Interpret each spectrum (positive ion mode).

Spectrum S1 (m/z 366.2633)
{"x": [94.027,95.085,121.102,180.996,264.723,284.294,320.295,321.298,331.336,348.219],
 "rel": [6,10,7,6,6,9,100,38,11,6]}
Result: Tentative composition C21H36NO4+. This scan alone may not settle the call. Eluted at 2031 s.

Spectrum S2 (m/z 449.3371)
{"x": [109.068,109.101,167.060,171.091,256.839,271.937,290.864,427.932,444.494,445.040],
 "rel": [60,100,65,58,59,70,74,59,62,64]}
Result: Tentative composition C26H45N2O4+. This scan alone may not settle the call. Eluted at 2029 s.

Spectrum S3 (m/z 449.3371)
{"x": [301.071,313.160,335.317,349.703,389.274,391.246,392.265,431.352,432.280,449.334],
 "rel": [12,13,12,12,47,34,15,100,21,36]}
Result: Tentative composition C26H45N2O4+. This scan alone may not settle the call. Much of the strong signal is not assigned to this ion. Eluted at 2030 s.

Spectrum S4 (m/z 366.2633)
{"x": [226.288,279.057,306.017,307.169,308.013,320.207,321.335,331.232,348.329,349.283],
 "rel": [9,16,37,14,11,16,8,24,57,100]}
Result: Tentative composition C21H36NO4+. This scan alone may not settle the call. Much of the strong signal is not assigned to this ion. Eluted at 2032 s.

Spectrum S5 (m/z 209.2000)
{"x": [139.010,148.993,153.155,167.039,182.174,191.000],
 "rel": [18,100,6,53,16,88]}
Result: Likely siloxane background ion. This scan alone may not settle the call. Estimated probability 0.85. Eluted at 2033 s.

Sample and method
Organism or sample type: Homo sapiens
Instrument: LTQ Velos ETD
Run details: method: LC-MS/MS lipidomics, positive mode; clinical group: undiagnosed disease network participant (proband or relative); material: blood plasma
Dataset: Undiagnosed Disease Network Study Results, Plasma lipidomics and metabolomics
